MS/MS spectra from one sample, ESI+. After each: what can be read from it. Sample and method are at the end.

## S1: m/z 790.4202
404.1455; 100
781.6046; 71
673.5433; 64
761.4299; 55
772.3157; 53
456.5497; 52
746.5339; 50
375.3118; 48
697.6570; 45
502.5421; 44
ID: Ion formula probably C38H64NO16+. Another ion of the same compound would help confirm this. Much of the strong signal is not assigned to this ion. Retention time: 2334 s. Energy setting: 35.

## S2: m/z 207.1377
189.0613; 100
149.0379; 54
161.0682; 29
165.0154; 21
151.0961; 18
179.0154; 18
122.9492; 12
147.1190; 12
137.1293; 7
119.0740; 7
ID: Ion formula probably C13H19O2+. This spectrum alone may not be enough to confirm it. Much of the strong signal is not assigned to this ion. Retention time: 2335 s. Energy setting: 35.

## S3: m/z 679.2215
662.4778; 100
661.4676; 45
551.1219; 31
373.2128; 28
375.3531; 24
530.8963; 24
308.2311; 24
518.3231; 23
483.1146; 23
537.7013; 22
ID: Ion formula probably C30H40NaO16+. A better scan would help confirm this. Much of the strong signal is not assigned to this ion. Retention time: 2357 s. Energy setting: 35.

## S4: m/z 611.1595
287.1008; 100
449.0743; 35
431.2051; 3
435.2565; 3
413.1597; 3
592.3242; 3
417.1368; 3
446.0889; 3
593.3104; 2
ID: Ion formula probably C27H31O16+. A better scan would help confirm this. Much of the strong signal is not assigned to this ion. Retention time: 2486 s. Energy setting: 35.

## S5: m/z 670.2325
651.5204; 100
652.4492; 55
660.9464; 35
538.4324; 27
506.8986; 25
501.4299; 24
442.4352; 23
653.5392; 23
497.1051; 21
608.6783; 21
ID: Ion formula probably C30H40NO16+. Another ion of the same compound would help confirm this. Much of the strong signal is not assigned to this ion. Retention time: 2500 s. Energy setting: 35.

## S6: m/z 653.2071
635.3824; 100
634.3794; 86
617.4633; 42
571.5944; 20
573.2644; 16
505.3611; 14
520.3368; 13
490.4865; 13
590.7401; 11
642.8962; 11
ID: Ion formula probably C30H37O16+. Much of the strong signal is not assigned to this ion. Retention time: 2502 s. Energy setting: 35.

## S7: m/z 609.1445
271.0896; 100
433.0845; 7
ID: Ion formula probably C27H29O16+. A better scan would help confirm this. Much of the strong signal is not assigned to this ion. Retention time: 2521 s. Energy setting: 35.

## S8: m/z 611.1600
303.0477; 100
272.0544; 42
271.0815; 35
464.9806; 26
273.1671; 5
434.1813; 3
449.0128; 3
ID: Ion formula probably C27H31O16+. A better scan would help confirm this. Retention time: 2525 s. Energy setting: 35.

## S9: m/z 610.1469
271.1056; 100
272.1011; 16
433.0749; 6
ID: Ion formula probably C27H29O16+. The selected precursor is its M+1 isotope peak. Retention time: 2526 s. Energy setting: 35.

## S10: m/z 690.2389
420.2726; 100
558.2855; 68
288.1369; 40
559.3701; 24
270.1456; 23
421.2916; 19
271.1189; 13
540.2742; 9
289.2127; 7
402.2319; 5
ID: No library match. Formula candidates: C25H46N3O15P2+ (score 0.22, explains 90%). Retention time: 2620 s. Energy setting: 35.

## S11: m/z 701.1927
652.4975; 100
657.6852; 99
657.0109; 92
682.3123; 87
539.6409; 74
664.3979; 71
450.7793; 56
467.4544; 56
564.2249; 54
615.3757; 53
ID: Ion formula probably C30H37O19+. Much of the strong signal is not assigned to this ion. Retention time: 2621 s. Energy setting: 35.

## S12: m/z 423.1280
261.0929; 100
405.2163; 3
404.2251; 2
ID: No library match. Formula candidates: C22H20FN4O2S+ (score 0.26, explains 73%); C14H24N4O9P+ (score 0.08, explains 73%). Retention time: 2632 s. Energy setting: 35.

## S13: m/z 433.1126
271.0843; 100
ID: Ion formula probably C21H21O10+. A better scan would help confirm this. Much of the strong signal is not assigned to this ion. Retention time: 2675 s. Energy setting: 35.

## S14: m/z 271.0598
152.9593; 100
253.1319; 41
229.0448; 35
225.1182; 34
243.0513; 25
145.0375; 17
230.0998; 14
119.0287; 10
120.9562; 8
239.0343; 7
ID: Ion formula probably C15H11O5+. A better scan would help confirm this. Much of the strong signal is not assigned to this ion. Retention time: 2682 s. Energy setting: 35.

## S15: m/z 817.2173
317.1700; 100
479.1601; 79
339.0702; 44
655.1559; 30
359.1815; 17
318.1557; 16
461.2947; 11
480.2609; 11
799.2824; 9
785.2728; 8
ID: Ion formula probably C38H41O20+. A better scan would help confirm this. Retention time: 2682 s. Energy setting: 35.

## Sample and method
Listed for the study as a whole: Petroselinum crispum, blank sample
Acquired on: LTQ-FT (Thermo Fisher Scientific)
Run details: cultivar: Paramount; treatment: cultivation shelf grown; organism: Petroselinum crispum; tissue: shoot
Dataset: LC-MS analysis of parsley
